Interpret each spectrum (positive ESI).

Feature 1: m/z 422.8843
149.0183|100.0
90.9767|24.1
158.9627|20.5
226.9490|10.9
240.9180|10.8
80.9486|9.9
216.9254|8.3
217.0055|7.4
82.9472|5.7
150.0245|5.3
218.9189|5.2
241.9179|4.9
Reads as inorganic or metal-containing ion. Estimated probability 0.80. tR 10.4 min.

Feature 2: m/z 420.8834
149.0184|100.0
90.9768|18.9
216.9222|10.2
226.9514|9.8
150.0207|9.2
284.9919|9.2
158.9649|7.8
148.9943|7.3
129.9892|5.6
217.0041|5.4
Reads as salt cluster ion (C5H5O10ClNa7+). This scan alone may not settle the call. Estimated probability 0.55. tR 11.5 min.

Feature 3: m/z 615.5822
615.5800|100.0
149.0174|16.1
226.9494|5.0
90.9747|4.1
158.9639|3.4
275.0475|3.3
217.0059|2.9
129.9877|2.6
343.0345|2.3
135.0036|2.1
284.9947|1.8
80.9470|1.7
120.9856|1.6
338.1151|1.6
Reads as inorganic or metal-containing ion. This scan alone may not settle the call. Estimated probability 0.78. tR 11.8 min.

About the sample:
Organism or sample type: Homo sapiens
MS platform: impact
Preparation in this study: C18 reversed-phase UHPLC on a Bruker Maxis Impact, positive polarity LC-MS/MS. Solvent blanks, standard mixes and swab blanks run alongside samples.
Clinical group: type 1 diabetes
Material: Urine
Method: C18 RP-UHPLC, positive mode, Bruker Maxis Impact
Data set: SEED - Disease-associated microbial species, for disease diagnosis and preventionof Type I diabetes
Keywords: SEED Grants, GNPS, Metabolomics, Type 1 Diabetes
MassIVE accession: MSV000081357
